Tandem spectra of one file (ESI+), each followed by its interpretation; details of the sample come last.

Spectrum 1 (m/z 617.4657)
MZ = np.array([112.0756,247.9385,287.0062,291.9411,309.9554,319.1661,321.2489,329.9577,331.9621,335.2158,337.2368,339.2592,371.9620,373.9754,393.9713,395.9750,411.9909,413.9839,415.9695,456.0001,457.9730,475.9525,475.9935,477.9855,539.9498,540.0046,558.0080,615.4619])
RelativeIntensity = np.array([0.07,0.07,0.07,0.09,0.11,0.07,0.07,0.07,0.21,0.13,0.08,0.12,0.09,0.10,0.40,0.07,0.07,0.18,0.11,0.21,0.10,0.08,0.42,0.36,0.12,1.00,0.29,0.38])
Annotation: Tentative composition C36H64NaO6+. What was isolated is the M+2 isotope of that ion. Elutes at 11.4 min.

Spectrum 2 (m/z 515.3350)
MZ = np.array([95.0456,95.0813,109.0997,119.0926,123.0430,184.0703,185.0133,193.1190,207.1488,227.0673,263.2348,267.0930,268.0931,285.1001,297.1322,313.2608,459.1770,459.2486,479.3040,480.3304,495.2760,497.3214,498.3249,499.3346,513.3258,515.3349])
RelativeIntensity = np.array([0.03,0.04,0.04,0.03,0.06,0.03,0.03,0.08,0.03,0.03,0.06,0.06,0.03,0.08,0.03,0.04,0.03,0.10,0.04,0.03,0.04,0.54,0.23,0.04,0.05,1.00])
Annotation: Tentative composition C29H48NaO6+. Elutes at 5.8 min.
Annotated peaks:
- 95.0456: C4H8NaO+
- 193.1190: C10H18NaO2+
- 227.0673: C12H12NaO3+
- 497.3214: C29H46NaO5+ (H2O lost)
- 515.3349: C29H48NaO6+ (precursor)

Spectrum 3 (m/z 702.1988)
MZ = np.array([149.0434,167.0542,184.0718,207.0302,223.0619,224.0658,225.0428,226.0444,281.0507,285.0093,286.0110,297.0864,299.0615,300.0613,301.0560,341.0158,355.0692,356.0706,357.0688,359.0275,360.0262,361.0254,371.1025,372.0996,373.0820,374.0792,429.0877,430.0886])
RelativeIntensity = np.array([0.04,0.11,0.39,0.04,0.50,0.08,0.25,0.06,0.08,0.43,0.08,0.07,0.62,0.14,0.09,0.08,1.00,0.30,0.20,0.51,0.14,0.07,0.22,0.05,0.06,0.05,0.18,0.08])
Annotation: Reads as siloxane background ion. Elutes at 12.6 min.

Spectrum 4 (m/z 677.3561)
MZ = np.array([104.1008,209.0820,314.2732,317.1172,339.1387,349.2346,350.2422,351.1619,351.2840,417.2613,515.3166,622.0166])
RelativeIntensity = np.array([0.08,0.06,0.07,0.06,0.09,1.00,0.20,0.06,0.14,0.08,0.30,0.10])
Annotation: Tentative composition C40H50N2NaO6+. This ion alone may not settle the call. Elutes at 5.5 min.
Annotated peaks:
- 209.0820: C11H13O4+

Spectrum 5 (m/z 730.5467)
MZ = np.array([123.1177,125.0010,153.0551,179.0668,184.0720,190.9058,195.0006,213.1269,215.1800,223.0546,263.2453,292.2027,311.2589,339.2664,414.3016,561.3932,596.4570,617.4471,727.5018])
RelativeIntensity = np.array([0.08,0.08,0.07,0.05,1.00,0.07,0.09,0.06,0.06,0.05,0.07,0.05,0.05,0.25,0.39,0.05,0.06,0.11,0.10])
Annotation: A weak lead: PC 32:2, C40H76NO8P, [M+H]+. A better scan would help confirm this. Elutes at 12.2 min.
Annotated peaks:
- 123.1177: C9H15+
- 125.0010: C2H6O4P+
- 153.0551: C8H9O3+
- 184.0720: C5H15NO4P+
- 215.1800: C16H23+
- 311.2589: C19H35O3+
- 414.3016: C19H45NO6P+
- 561.3932: C30H58O7P+
- 617.4471: C34H66O7P+

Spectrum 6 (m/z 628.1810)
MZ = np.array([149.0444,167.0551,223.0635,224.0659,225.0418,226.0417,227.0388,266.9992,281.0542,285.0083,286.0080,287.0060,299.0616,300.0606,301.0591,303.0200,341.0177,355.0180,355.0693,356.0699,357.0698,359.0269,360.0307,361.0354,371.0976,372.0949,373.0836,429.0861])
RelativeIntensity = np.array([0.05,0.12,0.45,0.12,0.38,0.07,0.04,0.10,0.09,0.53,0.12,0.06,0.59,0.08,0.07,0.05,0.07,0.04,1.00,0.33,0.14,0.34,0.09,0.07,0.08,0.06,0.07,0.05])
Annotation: Reads as siloxane background ion. Elutes at 11.4 min.

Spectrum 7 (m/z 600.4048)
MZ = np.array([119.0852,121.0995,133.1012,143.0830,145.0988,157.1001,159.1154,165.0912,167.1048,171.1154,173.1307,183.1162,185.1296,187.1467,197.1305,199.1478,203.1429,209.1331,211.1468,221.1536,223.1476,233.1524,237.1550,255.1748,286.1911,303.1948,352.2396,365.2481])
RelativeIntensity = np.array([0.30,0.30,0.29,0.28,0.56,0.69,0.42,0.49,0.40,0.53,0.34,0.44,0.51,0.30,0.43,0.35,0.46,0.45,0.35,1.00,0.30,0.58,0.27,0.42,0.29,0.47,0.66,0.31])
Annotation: A weak lead: LPC 24:4, C32H58NO7P, [M+H]+. A better scan would help confirm this. Elutes at 8.9 min.
Annotated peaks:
- 119.0852: C9H11+
- 121.0995: C9H13+
- 133.1012: C10H13+
- 157.1001: C12H13+
- 159.1154: C12H15+
- 165.0912: C10H13O2+
- 167.1048: C10H15O2+
- 171.1154: C13H15+
- 173.1307: C13H17+
- 187.1467: C14H19+
- 199.1478: C15H19+
- 203.1429: C14H19O+
- 209.1331: C16H17+
- 221.1536: C14H21O2+
- 233.1524: C15H21O2+
- 303.1948: C19H27O3+

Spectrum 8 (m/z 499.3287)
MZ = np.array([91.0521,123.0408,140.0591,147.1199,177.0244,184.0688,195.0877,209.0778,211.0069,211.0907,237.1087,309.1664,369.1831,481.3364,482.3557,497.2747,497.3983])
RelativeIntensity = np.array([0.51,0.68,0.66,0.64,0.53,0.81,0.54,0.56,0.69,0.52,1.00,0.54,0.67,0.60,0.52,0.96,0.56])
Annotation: Tentative composition C24H50O8P+. What was isolated is the M+2 isotope of that ion. Elutes at 9.2 min.

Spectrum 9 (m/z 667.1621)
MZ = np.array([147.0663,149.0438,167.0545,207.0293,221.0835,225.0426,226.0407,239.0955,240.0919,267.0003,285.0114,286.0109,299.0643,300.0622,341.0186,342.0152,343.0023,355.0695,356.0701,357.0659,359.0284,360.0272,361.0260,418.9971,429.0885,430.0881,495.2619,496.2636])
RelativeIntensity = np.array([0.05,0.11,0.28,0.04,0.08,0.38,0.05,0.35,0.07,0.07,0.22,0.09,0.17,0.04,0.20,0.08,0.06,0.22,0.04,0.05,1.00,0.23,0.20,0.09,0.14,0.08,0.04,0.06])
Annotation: Reads as siloxane background ion. Elutes at 12.6 min.

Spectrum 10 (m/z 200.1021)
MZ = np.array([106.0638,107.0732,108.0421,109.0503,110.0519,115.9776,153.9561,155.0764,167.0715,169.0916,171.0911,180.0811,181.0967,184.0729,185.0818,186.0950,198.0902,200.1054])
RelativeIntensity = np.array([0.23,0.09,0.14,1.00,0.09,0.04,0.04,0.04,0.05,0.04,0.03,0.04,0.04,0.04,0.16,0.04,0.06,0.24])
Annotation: Ion C8H14N3O3+, likely [M+H]+ of C8H13N3O3; structure open. Elutes at 3.7 min.
Annotated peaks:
- 106.0638: C7H8N+ (CH6N2O3 lost)

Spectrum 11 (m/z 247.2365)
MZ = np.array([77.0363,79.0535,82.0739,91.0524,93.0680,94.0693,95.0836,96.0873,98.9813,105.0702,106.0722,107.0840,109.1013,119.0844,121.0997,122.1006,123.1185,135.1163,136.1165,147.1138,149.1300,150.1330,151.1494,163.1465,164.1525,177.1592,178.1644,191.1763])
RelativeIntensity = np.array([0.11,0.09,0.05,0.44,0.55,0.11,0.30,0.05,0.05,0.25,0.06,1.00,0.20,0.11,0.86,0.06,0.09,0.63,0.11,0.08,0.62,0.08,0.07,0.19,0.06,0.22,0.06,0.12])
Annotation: Tentative composition C16H32Na+. Elutes at 7.1 min.

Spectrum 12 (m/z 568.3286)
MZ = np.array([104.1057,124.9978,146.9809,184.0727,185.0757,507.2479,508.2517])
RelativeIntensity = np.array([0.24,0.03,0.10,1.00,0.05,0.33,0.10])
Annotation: A weak lead: PC 18:1;O2, C26H50NO10P, [M+H]+. A better scan would help confirm this. Elutes at 5.3 min.
Annotated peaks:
- 104.1057: C5H14NO+
- 184.0727: C5H15NO4P+

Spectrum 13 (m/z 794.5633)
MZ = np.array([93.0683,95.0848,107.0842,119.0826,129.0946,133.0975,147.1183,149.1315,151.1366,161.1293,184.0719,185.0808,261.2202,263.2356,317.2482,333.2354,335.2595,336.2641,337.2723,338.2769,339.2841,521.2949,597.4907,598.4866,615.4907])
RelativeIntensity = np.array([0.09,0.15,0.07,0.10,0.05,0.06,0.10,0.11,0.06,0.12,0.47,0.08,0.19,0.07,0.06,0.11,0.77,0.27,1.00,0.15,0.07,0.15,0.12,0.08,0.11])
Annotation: Tentative composition C45H81NO8P+. Elutes at 13.5 min.
Annotated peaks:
- 93.0683: C7H9+
- 95.0848: C7H11+
- 107.0842: C8H11+
- 147.1183: C11H15+
- 149.1315: C11H17+
- 184.0719: C5H15NO4P+
- 185.0808: C9H13O4+
- 261.2202: C18H29O+
- 263.2356: C18H31O+
- 317.2482: C21H33O2+
- 335.2595: C21H35O3+
- 337.2723: C21H37O3+

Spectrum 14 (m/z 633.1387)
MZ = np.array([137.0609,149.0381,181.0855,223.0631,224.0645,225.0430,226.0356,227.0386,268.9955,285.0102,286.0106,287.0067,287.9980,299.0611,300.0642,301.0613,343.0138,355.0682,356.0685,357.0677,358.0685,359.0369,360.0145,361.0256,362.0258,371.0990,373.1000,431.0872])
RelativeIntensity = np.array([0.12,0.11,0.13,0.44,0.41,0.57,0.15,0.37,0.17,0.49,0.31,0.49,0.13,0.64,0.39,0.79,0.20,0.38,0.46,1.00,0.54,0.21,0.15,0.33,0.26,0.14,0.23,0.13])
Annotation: Tentative composition C27H30NaO16+. This ion alone may not settle the call. Elutes at 11.4 min.
Annotated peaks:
- 137.0609: C8H9O2+
- 227.0386: C6H11O9+
- 285.0102: C7H9O12+

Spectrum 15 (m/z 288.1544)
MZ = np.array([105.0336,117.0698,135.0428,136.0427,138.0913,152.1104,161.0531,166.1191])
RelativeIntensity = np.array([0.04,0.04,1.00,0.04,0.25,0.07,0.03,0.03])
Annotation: Tentative composition C15H23NNaO3+. A better scan would help confirm this. Elutes at 4.0 min.
Annotated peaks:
- 117.0698: C9H9+
- 138.0913: C8H12NO+

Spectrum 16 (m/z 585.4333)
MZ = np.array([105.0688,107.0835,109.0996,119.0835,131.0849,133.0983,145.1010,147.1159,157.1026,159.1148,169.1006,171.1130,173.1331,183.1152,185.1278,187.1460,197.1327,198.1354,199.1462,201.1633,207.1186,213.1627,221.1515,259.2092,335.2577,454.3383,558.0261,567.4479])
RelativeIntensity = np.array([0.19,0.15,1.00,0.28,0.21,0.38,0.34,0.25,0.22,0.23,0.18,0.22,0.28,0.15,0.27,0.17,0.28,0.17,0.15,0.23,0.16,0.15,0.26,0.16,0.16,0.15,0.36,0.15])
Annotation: Ion C40H57O3+, likely [M+H]+ of C40H56O3; structure open. Class: Prenol lipids. Elutes at 10.6 min.
Structure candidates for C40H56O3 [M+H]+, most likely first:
- Antheraxanthin, CC(C=CC=C(C)C=CC1=C(C)CC(O)CC1(C)C)=CC=CC=C(C)C=CC=C(C)C=CC12OC1(C)CC(O)CC2(C)C, p=24%
- capsanthin, CC(C=CC=C(C)C=CC(=O)C1(C)CC(O)CC1(C)C)=CC=CC=C(C)C=CC=C(C)C=CC1=C(C)CC(O)CC1(C)C, p=21%
- CC(=O)CCCC(C)(C)C(=O)C=CC(C)=CC=CC(C)=CC=CC=C(C)C=CC=C(C)C=CC12OC1(C)CCCC2(C)C, p=4%
- other, p=51%
Annotated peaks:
- 105.0688: C8H9+
- 109.0996: C8H13+
- 131.0849: C10H11+
- 145.1010: C11H13+
- 147.1159: C11H15+
- 157.1026: C12H13+
- 169.1006: C13H13+
- 173.1331: C13H17+
- 183.1152: C14H15+
- 187.1460: C14H19+
- 197.1327: C15H17+
- 199.1462: C15H19+
- 201.1633: C15H21+
- 207.1186: C16H15+
- 213.1627: C16H21+
- 221.1515: C14H21O2+
- 335.2577: C21H35O3+

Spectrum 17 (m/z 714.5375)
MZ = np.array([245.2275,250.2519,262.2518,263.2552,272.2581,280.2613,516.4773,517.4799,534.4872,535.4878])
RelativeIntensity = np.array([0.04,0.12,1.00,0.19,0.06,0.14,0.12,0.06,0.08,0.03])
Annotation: Tentative composition C36H76NO12+. This spectrum alone may not be enough to confirm it. Elutes at 12.3 min.
Annotated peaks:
- 250.2519: C17H32N+
- 262.2518: C18H32N+
- 272.2581: C16H34NO2+
- 280.2613: C18H34NO+
- 516.4773: C34H62NO2+
- 517.4799: C31H65O5+
- 534.4872: C34H64NO3+

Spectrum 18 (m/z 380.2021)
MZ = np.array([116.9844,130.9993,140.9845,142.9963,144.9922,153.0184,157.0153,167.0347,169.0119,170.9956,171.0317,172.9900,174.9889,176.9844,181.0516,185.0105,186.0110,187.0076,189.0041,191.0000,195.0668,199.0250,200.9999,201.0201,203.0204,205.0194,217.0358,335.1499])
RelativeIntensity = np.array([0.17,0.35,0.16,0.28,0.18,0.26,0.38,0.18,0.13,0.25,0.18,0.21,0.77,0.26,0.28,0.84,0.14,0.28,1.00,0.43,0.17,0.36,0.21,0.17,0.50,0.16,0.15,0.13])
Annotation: Reads as metal adduct ion. Elutes at 10.3 min.

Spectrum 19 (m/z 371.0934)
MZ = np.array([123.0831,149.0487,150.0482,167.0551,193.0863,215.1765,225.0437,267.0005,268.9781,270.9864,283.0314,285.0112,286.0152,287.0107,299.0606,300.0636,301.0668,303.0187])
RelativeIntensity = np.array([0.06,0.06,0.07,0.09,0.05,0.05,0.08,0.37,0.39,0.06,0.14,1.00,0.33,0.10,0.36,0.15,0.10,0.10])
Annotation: Reads as siloxane background ion. Elutes at 10.0 min.

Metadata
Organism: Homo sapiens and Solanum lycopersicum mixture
Instrument: maXis
Extract: 70/30 methanol/water, SPE Oasis HLB
Material: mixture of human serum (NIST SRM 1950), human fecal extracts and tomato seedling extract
Serum percent: 40
Data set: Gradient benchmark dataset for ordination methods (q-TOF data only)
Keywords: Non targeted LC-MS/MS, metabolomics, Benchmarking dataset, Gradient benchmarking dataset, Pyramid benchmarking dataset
